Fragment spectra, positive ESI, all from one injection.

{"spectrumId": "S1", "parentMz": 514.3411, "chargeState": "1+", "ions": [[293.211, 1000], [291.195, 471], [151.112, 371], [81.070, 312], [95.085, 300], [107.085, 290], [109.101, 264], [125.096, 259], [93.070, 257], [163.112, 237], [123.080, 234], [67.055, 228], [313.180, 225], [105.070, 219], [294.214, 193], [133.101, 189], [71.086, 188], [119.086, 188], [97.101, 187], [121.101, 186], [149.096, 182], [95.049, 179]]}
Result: Fragments with one fitting formula: 163.112 C11H15O+, 151.112 C10H15O+, 133.101 C10H13+, 121.101 C9H13+, 119.086 C9H11+, 109.101 C8H13+, 107.085 C8H11+, 105.070 C8H9+, 97.101 C7H13+, 95.085 C7H11+, 95.049 C6H7O+, 93.070 C7H9+, 81.070 C6H9+, 71.086 C5H11+, 67.055 C5H7+. It comes off at 4.9 min.

{"spectrumId": "S2", "parentMz": 223.1691, "chargeState": "1+", "ions": [[177.164, 1000, "C13H21+ loss of CH2O2"], [95.086, 334, "C7H11+"], [121.101, 216, "C9H13+"], [223.169, 201, "C14H23O2+ precursor"], [178.167, 176], [81.070, 168, "C6H9+"], [107.085, 135, "C8H11+"], [93.070, 133, "C7H9+"], [205.159, 132, "C14H21O+ loss of H2O"], [109.101, 75, "C8H13+"], [67.055, 55, "C5H7+"], [135.117, 54, "C10H15+ loss of C4H8O2"], [95.049, 53, "C6H7O+"], [165.055, 53], [79.054, 52, "C6H7+"], [83.086, 46, "C6H11+"], [187.148, 43, "C14H19+ loss of 2 H2O"], [163.148, 42, "C12H19+ loss of C2H4O2"], [69.070, 42, "C5H9+"], [97.101, 38], [58.066, 38], [121.065, 35]]}
Result: Ion C14H23O2+, likely [M+H]+ of C14H22O2; structure open. A better scan would help confirm this. It comes off at 4.6 min.
Possible structures for C14H22O2 [M+H]+ (probability): CC(C)=CCCC1=CCCC(C)(C(=O)O)C1: 0.05; CC1CCC2C(CCC3COC(=O)C32C)C1: 0.04; 14-oxadispiro[5.0.67.26]pentadecan-15-one, O=C1OC2(CCCCCC2)C12CCCCC2: 0.03; 2,2,9-trimethyl-11-oxatricyclo[7.2.1.01,6]dodecan-10-one, CC12CCC3CCCC(C)(C)C3(C1)OC2=O: 0.03; not listed: 0.85

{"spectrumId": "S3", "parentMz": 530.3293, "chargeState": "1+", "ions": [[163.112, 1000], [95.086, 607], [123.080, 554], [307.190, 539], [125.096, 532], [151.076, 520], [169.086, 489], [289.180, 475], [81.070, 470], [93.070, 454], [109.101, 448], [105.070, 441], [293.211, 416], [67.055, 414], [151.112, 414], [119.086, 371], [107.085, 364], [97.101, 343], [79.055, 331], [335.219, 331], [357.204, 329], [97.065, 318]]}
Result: Fragments with one fitting formula: 163.112 C11H15O+, 151.112 C10H15O+, 125.096 C8H13O+, 119.086 C9H11+, 109.101 C8H13+, 107.085 C8H11+, 105.070 C8H9+, 97.101 C7H13+, 95.086 C7H11+, 93.070 C7H9+, 81.070 C6H9+, 79.055 C6H7+, 67.055 C5H7+. Candidate ion formulas, none certain: C31H48NO4S+ (96% of fragment height); C27H48NO9+ (96% of fragment height). It comes off at 4.6 min.

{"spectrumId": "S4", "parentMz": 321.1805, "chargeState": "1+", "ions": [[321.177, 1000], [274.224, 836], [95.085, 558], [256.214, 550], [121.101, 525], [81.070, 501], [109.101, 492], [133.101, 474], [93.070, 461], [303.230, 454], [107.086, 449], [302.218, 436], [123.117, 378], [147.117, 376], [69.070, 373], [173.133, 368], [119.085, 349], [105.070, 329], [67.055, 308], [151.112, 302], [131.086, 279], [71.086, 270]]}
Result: Fragments with one fitting formula: 173.133 C13H17+, 151.112 C10H15O+, 147.117 C11H15+, 133.101 C10H13+, 131.086 C10H11+, 123.117 C9H15+, 121.101 C9H13+, 119.085 C9H11+, 109.101 C8H13+, 107.086 C8H11+, 105.070 C8H9+, 95.085 C7H11+, 93.070 C7H9+, 81.070 C6H9+, 71.086 C5H11+, 69.070 C5H9+, 67.055 C5H7+. It comes off at 5.0 min.

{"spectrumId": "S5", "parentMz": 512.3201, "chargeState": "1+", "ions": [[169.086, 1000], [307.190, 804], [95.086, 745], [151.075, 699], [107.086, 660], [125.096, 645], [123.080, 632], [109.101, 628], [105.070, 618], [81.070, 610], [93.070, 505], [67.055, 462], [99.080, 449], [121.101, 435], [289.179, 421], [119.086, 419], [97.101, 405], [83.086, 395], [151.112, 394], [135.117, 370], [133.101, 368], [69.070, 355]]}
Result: Candidate ion formulas, none certain: C27H46NO8+ (100% of fragment height). Assuming C27H46NO8+: assigned ions: 307.190 C18H27O4+, 289.179 C18H25O3+, 169.086 C9H13O3+, 151.112 C10H15O+, 151.075 C9H11O2+, 135.117 C10H15+, 133.101 C10H13+, 125.096 C8H13O+, 123.080 C8H11O+, 121.101 C9H13+, 119.086 C9H11+, 109.101 C8H13+, 107.086 C8H11+, 105.070 C8H9+, 99.080 C6H11O+, 97.101 C7H13+, 95.086 C7H11+, 93.070 C7H9+, 83.086 C6H11+, 81.070 C6H9+, 69.070 C5H9+, 67.055 C5H7+. It comes off at 5.0 min.

{"spectrumId": "S6", "parentMz": 361.1971, "chargeState": "1+", "ions": [[109.101, 1000, "C8H13+"], [189.112, 837, "C9H17O4+"], [155.107, 679, "C9H15O2+"], [137.096, 599, "C9H13O+"], [361.199, 541, "C16H29N2O7+ precursor"], [95.086, 513, "C7H11+"], [125.096, 489, "C8H13O+"], [219.102, 467, "C13H15O3+"], [67.055, 339, "C5H7+"], [81.070, 338, "C6H9+"], [97.101, 289, "C7H13+"], [119.086, 269, "C9H11+"], [165.091, 269, "C10H13O2+"], [133.101, 253, "C10H13+"], [203.127, 250, "C10H19O4+"], [123.080, 248, "C8H11O+"], [93.070, 243, "C7H9+"], [201.112, 241, "C10H17O4+"], [316.203, 238], [139.112, 230, "C9H15O+"], [121.101, 225, "C9H13+"], [107.085, 216, "C8H11+"]]}
Result: Ion formula probably C16H29N2O7+. This spectrum alone may not be enough to confirm it. It comes off at 4.9 min.

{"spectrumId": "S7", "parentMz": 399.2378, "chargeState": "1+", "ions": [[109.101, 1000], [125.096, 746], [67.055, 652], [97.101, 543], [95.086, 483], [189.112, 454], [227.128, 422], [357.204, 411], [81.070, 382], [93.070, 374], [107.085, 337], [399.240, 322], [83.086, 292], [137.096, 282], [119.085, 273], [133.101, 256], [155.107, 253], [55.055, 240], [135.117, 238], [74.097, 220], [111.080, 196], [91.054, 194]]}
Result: Fragments with one fitting formula: 155.107 C9H15O2+, 135.117 C10H15+, 133.101 C10H13+, 119.085 C9H11+, 109.101 C8H13+, 107.085 C8H11+, 97.101 C7H13+, 95.086 C7H11+, 93.070 C7H9+, 91.054 C7H7+, 83.086 C6H11+, 81.070 C6H9+, 74.097 C4H12N+, 67.055 C5H7+, 55.055 C4H7+. Often a marker: 91.054 (benzyl or tropylium); isomers are possible. It comes off at 4.6 min.

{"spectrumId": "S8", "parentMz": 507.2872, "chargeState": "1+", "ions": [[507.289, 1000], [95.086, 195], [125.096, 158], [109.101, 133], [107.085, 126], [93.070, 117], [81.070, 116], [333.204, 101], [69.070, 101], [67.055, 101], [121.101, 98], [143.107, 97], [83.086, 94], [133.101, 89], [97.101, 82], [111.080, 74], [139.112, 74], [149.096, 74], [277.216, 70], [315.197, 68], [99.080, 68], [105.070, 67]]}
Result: Fragments with one fitting formula: 149.096 C10H13O+, 133.101 C10H13+, 121.101 C9H13+, 111.080 C7H11O+, 109.101 C8H13+, 107.085 C8H11+, 105.070 C8H9+, 99.080 C6H11O+, 97.101 C7H13+, 95.086 C7H11+, 93.070 C7H9+, 83.086 C6H11+, 81.070 C6H9+, 69.070 C5H9+, 67.055 C5H7+. Candidate ion formulas, none certain: C28H44O6P+ (100% of fragment height); C27H43N2O5S+ (100% of fragment height). It comes off at 4.8 min.

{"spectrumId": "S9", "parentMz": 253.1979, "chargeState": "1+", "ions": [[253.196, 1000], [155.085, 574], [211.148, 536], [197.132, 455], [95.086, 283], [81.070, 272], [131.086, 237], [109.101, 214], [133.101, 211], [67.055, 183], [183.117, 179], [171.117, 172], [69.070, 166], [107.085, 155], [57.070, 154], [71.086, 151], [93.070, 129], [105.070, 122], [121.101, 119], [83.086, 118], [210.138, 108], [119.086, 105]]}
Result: Fragments with one fitting formula: 121.101 C9H13+, 109.101 C8H13+, 107.085 C8H11+, 95.086 C7H11+, 93.070 C7H9+, 83.086 C6H11+, 81.070 C6H9+, 71.086 C5H11+, 69.070 C5H9+, 67.055 C5H7+, 57.070 C4H9+. It comes off at 4.7 min.

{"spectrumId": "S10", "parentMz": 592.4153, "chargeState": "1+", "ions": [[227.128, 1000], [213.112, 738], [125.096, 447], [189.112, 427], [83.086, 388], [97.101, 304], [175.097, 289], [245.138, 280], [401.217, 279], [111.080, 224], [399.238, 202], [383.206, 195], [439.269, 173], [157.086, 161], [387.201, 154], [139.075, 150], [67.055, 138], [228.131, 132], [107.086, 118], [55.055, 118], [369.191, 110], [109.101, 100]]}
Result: Fragments with one fitting formula: 157.086 C8H13O3+, 109.101 C8H13+, 107.086 C8H11+, 97.101 C7H13+, 83.086 C6H11+, 67.055 C5H7+, 55.055 C4H7+. It comes off at 4.5 min.

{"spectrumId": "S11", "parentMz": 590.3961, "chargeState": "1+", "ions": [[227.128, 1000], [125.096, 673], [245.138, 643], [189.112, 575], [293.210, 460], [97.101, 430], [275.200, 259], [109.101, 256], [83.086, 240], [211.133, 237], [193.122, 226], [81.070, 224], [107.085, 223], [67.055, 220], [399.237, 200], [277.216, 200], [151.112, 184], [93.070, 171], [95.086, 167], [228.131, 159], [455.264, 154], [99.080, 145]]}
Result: Fragments with one fitting formula: 151.112 C10H15O+, 109.101 C8H13+, 107.085 C8H11+, 99.080 C6H11O+, 97.101 C7H13+, 95.086 C7H11+, 93.070 C7H9+, 83.086 C6H11+, 81.070 C6H9+, 67.055 C5H7+. It comes off at 4.7 min.

{"spectrumId": "S12", "parentMz": 368.2452, "chargeState": "1+", "ions": [[59.061, 1000], [333.206, 930, "C20H29O4+ loss of H2O + NH3"], [281.136, 830], [95.086, 688, "C7H11+"], [81.070, 647, "C6H9+"], [109.101, 628, "C8H13+"], [107.086, 612, "C8H11+"], [93.070, 553, "C7H9+"], [67.055, 540, "C5H7+"], [287.200, 527, "C19H27O2+ loss of CH7NO3"], [277.216, 513, "C18H29O2+ loss of C2H5NO3"], [133.101, 511, "C10H13+"], [151.112, 457, "C10H15O+"], [121.101, 454, "C9H13+"], [105.070, 418, "C8H9+"], [259.205, 407, "C18H27O+"], [147.117, 386, "C11H15+"], [99.080, 381, "C6H11O+"], [119.086, 378, "C9H11+"], [71.086, 375, "C5H11+"], [305.211, 367, "C19H29O3+ loss of CH5NO2"], [79.054, 332, "C6H7+"]]}
Result: Ion C20H34NO5+, likely [M+NH4]+ of C20H30O5; structure open. A better scan would help confirm this. It comes off at 4.5 min.

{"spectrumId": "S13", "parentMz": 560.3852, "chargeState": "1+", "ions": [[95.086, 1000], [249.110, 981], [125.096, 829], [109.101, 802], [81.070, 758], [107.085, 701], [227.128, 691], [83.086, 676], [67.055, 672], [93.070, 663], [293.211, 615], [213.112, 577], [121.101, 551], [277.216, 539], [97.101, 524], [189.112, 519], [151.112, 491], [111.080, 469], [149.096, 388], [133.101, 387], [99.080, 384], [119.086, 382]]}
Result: Fragments with one fitting formula: 151.112 C10H15O+, 149.096 C10H13O+, 133.101 C10H13+, 125.096 C8H13O+, 121.101 C9H13+, 119.086 C9H11+, 109.101 C8H13+, 107.085 C8H11+, 97.101 C7H13+, 95.086 C7H11+, 93.070 C7H9+, 83.086 C6H11+, 81.070 C6H9+, 67.055 C5H7+. It comes off at 5.0 min.

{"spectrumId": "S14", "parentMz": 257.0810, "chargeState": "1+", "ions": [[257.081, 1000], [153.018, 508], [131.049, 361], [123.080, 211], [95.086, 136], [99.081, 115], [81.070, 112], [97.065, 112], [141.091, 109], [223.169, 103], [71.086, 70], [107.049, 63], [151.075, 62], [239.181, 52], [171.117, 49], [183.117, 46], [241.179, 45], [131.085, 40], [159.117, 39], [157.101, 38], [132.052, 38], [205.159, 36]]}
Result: Ion C15H13O4+, likely [M+H]+ of C15H12O4; structure open. It comes off at 4.7 min.

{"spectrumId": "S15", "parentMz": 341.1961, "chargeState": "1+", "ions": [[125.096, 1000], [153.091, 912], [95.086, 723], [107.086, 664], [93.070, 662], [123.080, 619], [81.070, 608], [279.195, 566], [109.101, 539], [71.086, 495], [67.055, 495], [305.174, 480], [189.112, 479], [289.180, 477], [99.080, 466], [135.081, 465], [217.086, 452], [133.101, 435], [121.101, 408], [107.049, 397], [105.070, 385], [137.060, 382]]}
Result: Candidate ion formulas, none certain: C18H29O6+ (95% of fragment height). Assuming C18H29O6+: peaks explained: 305.174 C18H25O4+, 279.195 C17H27O3+, 189.112 C9H17O4+, 153.091 C9H13O2+, 135.081 C9H11O+, 133.101 C10H13+, 125.096 C8H13O+, 123.080 C8H11O+, 121.101 C9H13+, 109.101 C8H13+, 107.086 C8H11+, 107.049 C7H7O+, 105.070 C8H9+, 99.080 C6H11O+, 95.086 C7H11+, 93.070 C7H9+, 81.070 C6H9+, 71.086 C5H11+, 67.055 C5H7+. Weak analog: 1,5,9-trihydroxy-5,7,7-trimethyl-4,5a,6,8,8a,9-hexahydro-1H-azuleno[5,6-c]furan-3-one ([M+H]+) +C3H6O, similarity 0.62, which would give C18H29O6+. It comes off at 4.5 min.

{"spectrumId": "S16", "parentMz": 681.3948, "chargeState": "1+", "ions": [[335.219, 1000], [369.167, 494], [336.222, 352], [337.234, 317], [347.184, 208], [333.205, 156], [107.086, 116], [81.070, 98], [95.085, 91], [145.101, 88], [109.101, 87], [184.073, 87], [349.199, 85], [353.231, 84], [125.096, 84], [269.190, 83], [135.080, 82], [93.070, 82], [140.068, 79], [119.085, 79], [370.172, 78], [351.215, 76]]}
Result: Fragments with one fitting formula: 145.101 C11H13+, 119.085 C9H11+, 109.101 C8H13+, 107.086 C8H11+, 95.085 C7H11+, 93.070 C7H9+, 81.070 C6H9+. It comes off at 4.7 min.

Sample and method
Sample origin: Mus musculus
Acquired on: Q Exactive
Preparation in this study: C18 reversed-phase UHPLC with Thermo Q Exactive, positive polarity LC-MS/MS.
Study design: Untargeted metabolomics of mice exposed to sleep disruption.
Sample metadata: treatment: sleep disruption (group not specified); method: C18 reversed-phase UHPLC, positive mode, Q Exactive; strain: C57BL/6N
Dataset: ONR MouseStudy
Accession: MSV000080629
